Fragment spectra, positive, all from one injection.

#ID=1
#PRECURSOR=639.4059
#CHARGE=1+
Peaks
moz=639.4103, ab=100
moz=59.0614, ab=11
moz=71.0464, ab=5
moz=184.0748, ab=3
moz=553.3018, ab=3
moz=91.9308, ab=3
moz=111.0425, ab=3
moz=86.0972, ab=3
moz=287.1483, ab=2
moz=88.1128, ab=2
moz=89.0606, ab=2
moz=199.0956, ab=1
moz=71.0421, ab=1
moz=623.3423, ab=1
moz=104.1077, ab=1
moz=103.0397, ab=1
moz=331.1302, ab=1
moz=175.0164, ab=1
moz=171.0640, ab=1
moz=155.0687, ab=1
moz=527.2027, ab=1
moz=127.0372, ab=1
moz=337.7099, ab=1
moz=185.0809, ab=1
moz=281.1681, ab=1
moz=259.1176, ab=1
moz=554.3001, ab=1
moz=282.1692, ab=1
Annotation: Small ions: 104.1077 C5H14NO+, 103.0397 C4H7O3+, 89.0606 C4H9O2+, 88.1128 C5H14N+, 86.0972 C5H12N+, 59.0614 C2H7N2+. Retention time: 3.2 min.

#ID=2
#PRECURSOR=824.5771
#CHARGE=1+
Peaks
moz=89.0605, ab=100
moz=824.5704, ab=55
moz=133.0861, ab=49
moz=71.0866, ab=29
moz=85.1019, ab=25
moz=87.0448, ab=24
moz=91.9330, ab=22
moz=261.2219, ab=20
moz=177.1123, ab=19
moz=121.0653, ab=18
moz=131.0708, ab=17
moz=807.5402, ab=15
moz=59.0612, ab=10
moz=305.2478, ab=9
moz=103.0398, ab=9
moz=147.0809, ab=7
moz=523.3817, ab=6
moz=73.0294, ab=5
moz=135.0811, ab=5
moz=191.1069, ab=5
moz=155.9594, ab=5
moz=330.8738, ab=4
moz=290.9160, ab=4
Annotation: Small ions: 103.0398 C4H7O3+, 89.0605 C4H9O2+, 87.0448 C4H7O2+, 85.1019 C6H13+, 71.0866 C5H11+, 59.0612 C2H7N2+. Retention time: 3.2 min.

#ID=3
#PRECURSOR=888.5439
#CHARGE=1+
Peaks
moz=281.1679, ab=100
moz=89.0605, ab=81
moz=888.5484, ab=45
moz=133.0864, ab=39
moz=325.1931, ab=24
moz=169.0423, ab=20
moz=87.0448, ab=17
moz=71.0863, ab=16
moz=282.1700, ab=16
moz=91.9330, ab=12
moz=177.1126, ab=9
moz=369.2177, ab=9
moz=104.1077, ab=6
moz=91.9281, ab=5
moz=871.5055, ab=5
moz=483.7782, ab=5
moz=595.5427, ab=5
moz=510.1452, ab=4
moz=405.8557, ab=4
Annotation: Small ions: 104.1077 C5H14NO+, 89.0605 C4H9O2+, 87.0448 C4H7O2+, 71.0863 C5H11+. Retention time: 3.3 min.

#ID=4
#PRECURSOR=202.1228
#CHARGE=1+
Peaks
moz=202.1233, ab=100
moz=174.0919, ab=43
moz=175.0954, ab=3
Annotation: [M+H]+ of C13H15NO; best candidate, uncertain: 6-ethoxy-2,4-dimethylquinoline, CCOc1ccc2nc(C)cc(C)c2c1. Likely class: Quinolines and derivatives. (p = 0.67). Retention time: 3.3 min.
Fragment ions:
m/z 174.0919 C11H12NO+ (C2H4 lost)
m/z 202.1233 precursor
Chance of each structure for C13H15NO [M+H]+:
6-ethoxy-2,4-dimethylquinoline, CCOc1ccc2nc(C)cc(C)c2c1 67%
none of these 33%

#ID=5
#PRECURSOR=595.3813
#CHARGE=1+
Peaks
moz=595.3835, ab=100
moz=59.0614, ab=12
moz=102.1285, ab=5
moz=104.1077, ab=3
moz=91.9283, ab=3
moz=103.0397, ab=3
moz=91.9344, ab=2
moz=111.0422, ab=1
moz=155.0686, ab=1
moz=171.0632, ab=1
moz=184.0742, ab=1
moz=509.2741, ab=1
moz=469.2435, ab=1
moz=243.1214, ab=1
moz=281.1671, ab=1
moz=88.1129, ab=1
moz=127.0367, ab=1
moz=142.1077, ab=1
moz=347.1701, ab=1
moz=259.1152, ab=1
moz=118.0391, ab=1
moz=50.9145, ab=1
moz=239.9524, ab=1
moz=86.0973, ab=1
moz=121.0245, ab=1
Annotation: Ion formula probably C31H56NaO9+. This ion alone may not settle the call. Retention time: 3.2 min.

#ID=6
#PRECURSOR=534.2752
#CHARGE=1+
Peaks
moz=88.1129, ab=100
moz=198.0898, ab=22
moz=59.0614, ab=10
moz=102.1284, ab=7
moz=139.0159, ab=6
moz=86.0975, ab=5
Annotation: Small ions: 102.1284 C6H16N+, 88.1129 C5H14N+, 86.0975 C5H12N+, 59.0614 C2H7N2+. Retention time: 3.3 min.

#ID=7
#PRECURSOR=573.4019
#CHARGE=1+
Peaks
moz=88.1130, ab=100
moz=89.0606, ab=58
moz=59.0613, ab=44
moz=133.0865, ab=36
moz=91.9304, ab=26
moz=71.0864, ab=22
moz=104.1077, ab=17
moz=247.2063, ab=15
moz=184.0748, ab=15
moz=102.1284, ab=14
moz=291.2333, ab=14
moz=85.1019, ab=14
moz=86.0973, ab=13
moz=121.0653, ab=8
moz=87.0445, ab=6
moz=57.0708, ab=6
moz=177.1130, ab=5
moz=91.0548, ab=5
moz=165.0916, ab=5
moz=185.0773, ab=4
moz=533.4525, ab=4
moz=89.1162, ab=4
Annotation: Small ions: 104.1077 C5H14NO+, 102.1284 C6H16N+, 89.0606 C4H9O2+, 88.1130 C5H14N+, 87.0445 C4H7O2+, 86.0973 C5H12N+, 85.1019 C6H13+, 71.0864 C5H11+, 59.0613 C2H7N2+, 57.0708 C4H9+. Retention time: 3.3 min.

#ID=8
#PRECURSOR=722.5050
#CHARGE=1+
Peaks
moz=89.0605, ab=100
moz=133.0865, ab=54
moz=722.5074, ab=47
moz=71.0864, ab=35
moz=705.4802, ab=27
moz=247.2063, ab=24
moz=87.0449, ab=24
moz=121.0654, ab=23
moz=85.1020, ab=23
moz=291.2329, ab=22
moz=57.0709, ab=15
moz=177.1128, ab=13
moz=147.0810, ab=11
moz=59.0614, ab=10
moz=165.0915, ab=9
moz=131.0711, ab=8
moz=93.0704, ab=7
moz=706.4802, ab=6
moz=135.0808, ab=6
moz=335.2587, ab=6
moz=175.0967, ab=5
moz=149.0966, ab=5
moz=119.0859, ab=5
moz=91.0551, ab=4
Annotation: [M+NH4]+ of C37H68O12; a weak lead is CCCCCCCCCc1ccc(OCCOCCOCCOCCOCCOCCOCCOCCOCCOCCOCCO)cc1 or something close to it. Likely class: Phenol ethers. (p = 0.52). Retention time: 3.3 min.
Fragment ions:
m/z 57.0709 C4H9+
m/z 71.0864 C5H11+
m/z 85.1020 C6H13+
m/z 87.0449 C4H7O2+
m/z 89.0605 C4H9O2+
m/z 91.0551 C7H7+
m/z 93.0704 C7H9+
m/z 119.0859 C9H11+
m/z 121.0654 C8H9O+
m/z 131.0711 C6H11O3+
m/z 133.0865 C6H13O3+
m/z 135.0808 C9H11O+
m/z 147.0810 C10H11O+
m/z 149.0966 C10H13O+
m/z 165.0915 C10H13O2+
m/z 175.0967 C8H15O4+
m/z 177.1128 C8H17O4+
m/z 247.2063 C17H27O+
m/z 291.2329 C19H31O2+
m/z 335.2587 C21H35O3+
m/z 705.4802 C37H69O12+ (NH3 lost)
m/z 706.4802 C36H68NO12+ (CH4 lost)
m/z 722.5074 precursor
Chance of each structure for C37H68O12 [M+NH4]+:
CCCCCCCCCc1ccc(OCCOCCOCCOCCOCCOCCOCCOCCOCCOCCOCCO)cc1 37%
CCCCCCC(C)(C)c1ccc(OCCOCCOCCOCCOCCOCCOCCOCCOCCOCCOCCO)cc1 11%
CCC(C)CCC(CC)c1ccc(OCCOCCOCCOCCOCCOCCOCCOCCOCCOCCOCCO)cc1 6%
none of these 46%

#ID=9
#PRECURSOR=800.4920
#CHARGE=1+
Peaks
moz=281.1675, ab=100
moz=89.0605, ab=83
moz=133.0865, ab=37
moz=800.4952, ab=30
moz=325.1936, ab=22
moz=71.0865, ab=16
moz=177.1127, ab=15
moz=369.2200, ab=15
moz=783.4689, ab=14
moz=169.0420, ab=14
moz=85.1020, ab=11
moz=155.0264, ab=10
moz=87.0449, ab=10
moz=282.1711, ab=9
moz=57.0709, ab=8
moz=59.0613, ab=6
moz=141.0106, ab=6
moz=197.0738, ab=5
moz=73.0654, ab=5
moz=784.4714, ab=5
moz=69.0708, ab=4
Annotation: Losses from the precursor: NH3 to 783.4689. Small ions: 89.0605 C4H9O2+, 87.0449 C4H7O2+, 85.1020 C6H13+, 71.0865 C5H11+, 59.0613 C2H7N2+, 57.0709 C4H9+. Retention time: 3.3 min.

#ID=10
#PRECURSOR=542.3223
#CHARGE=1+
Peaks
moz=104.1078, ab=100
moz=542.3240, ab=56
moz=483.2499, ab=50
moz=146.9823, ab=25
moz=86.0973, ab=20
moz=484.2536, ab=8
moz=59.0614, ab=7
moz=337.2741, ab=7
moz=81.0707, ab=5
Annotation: C26H50NNaO7P+; most likely C26H50NO7P as [M+Na]+. No structure assigned. (p = 0.95). Retention time: 3.3 min.
Fragment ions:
m/z 81.0707 C6H9+
m/z 86.0973 C5H12N+
m/z 104.1078 C5H14NO+
m/z 146.9823 C2H5NaO4P+
m/z 483.2499 C23H41NaO7P+ (C3H9N lost)
m/z 542.3240 precursor

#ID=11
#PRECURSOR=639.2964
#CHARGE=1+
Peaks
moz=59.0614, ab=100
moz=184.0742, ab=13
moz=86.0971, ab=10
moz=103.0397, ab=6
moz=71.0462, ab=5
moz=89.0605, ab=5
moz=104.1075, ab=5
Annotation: Small ions: 103.0397 C4H7O3+, 86.0971 C5H12N+, 59.0614 C2H7N2+. Retention time: 3.2 min.

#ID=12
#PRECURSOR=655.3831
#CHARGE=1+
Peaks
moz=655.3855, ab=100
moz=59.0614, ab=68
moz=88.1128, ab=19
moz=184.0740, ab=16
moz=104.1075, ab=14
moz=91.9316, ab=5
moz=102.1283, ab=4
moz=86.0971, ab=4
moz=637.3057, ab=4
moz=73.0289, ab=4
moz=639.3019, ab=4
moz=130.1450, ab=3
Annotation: Ion formula probably C33H60KO10+. This ion alone may not settle the call. Retention time: 3.3 min.

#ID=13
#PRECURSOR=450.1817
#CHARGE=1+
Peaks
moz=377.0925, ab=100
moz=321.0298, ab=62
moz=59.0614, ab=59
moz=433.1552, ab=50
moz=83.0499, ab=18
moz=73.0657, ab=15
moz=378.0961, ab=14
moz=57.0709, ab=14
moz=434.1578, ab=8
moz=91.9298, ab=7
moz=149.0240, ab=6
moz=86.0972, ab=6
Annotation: Losses from the precursor: NH3 to 433.1552. Tentative formulas, best first: C28H24N3O3+ (75% of fragment height); C20H28N5O5S+ (82% of fragment height). Top candidate: [M+H]+ of C28H23N3O3. Under C28H24N3O3+: fragment formulas: 433.1552 C28H21N2O3+, 377.0925 C24H13N2O3+, 149.0240 C8H5O3+, 86.0972 C5H12N+, 83.0499 C5H7O+, 73.0657 C4H9O+, 59.0614 C2H7N2+, 57.0709 C4H9+. Retention time: 3.3 min.

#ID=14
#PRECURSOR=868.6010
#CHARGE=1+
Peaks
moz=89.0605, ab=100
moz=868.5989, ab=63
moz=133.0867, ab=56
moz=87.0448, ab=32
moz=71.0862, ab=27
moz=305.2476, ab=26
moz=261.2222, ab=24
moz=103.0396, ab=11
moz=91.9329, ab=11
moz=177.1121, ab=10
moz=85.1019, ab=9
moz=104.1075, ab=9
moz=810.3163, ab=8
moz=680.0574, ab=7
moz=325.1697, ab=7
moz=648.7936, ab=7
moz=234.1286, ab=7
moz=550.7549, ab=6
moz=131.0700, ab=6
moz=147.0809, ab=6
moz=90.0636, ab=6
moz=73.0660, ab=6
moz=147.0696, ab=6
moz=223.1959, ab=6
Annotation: Small ions: 104.1075 C5H14NO+, 103.0396 C4H7O3+, 89.0605 C4H9O2+, 87.0448 C4H7O2+, 85.1019 C6H13+, 73.0660 C4H9O+, 71.0862 C5H11+. Retention time: 3.2 min.

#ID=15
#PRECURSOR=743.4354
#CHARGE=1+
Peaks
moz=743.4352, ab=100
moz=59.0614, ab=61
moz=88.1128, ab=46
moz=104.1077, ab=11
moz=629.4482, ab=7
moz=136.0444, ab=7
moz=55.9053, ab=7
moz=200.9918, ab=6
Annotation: The ion is C37H68KO12+. This ion alone may not settle the call. Much of the strong signal is not assigned to this ion. Retention time: 3.2 min.

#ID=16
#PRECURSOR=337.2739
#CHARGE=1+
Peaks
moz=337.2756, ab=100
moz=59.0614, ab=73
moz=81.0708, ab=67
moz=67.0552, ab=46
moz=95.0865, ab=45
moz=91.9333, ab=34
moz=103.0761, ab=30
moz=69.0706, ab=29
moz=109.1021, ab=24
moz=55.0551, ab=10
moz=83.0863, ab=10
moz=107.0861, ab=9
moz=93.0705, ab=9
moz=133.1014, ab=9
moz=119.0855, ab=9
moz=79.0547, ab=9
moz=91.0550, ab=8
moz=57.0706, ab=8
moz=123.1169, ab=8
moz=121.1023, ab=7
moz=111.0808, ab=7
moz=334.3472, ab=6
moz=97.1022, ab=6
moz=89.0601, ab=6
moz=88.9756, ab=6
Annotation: The ion is C21H37O3+. (p = 0.92). Retention time: 3.2 min.
Fragment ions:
m/z 55.0551 C4H7+
m/z 57.0706 C4H9+
m/z 67.0552 C5H7+
m/z 69.0706 C5H9+
m/z 79.0547 C6H7+
m/z 81.0708 C6H9+
m/z 83.0863 C6H11+
m/z 91.0550 C7H7+
m/z 93.0705 C7H9+
m/z 95.0865 C7H11+
m/z 97.1022 C7H13+
m/z 103.0761 C5H11O2+
m/z 107.0861 C8H11+
m/z 109.1021 C8H13+
m/z 111.0808 C7H11O+
m/z 119.0855 C9H11+
m/z 121.1023 C9H13+
m/z 123.1169 C9H15+
m/z 133.1014 C10H13+
m/z 337.2756 precursor

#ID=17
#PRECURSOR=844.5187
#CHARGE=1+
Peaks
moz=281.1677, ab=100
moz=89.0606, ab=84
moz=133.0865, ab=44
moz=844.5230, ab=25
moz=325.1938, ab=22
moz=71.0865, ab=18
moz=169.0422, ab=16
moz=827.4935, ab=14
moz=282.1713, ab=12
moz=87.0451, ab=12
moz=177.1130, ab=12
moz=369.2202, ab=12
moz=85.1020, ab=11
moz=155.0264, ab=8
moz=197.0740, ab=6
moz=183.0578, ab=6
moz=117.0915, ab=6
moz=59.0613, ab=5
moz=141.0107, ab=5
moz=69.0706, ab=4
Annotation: Losses from the precursor: NH3 to 827.4935. Small ions: 89.0606 C4H9O2+, 87.0451 C4H7O2+, 85.1020 C6H13+, 71.0865 C5H11+, 59.0613 C2H7N2+. Retention time: 3.3 min.

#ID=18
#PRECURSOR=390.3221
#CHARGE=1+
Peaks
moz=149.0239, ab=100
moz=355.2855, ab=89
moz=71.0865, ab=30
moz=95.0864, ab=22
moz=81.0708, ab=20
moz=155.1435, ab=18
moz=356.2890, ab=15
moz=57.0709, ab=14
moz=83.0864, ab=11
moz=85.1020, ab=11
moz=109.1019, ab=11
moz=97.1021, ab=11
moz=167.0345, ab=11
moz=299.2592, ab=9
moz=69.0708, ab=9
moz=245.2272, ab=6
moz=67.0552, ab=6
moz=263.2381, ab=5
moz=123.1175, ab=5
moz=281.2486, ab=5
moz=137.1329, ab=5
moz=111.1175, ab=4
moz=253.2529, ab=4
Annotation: C21H44NO5+; most likely C21H40O5 as [M+NH4]+. No structure assigned. (p = 0.99). Retention time: 3.3 min.
Fragment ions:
m/z 57.0709 C4H9+
m/z 67.0552 C5H7+
m/z 69.0708 C5H9+
m/z 71.0865 C5H11+
m/z 81.0708 C6H9+
m/z 83.0864 C6H11+
m/z 85.1020 C6H13+
m/z 95.0864 C7H11+
m/z 97.1021 C7H13+
m/z 109.1019 C8H13+
m/z 111.1175 C8H15+
m/z 123.1175 C9H15+
m/z 137.1329 C10H17+
m/z 155.1435 C10H19O+
m/z 245.2272 C18H29+ (C3H15NO5 lost)
m/z 253.2529 C17H33O+ (C4H11NO4 lost)
m/z 263.2381 C18H31O+ (C3H13NO4 lost)
m/z 281.2486 C18H33O2+ (C3H11NO3 lost)
m/z 299.2592 C18H35O3+ (C3H9NO2 lost)
m/z 355.2855 C21H39O4+ (H2O + NH3 lost)

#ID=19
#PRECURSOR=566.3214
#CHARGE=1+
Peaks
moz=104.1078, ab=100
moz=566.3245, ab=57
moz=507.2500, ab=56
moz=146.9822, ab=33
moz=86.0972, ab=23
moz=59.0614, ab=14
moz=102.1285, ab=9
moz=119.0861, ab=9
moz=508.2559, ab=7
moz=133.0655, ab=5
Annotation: A weak lead: LPC 20:4, C28H50NO7P, [M+Na]+. (p = 0.54). Retention time: 3.2 min.
Fragment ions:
m/z 86.0972 C5H12N+
m/z 102.1285 C6H16N+
m/z 104.1078 C5H14NO+
m/z 119.0861 C9H11+
m/z 133.0655 C9H9O+
m/z 146.9822 C2H5NaO4P+
m/z 507.2500 C25H41NaO7P+ (C3H9N lost)
m/z 566.3245 precursor

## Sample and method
Source: Homo sapiens
MS platform: Q-Exactive
Preparation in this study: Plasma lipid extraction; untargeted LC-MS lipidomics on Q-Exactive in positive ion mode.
This injection: method: positive mode LC-MS, Q-Exactive; material: plasma; clinical group: early-stage lung cancer
Dataset: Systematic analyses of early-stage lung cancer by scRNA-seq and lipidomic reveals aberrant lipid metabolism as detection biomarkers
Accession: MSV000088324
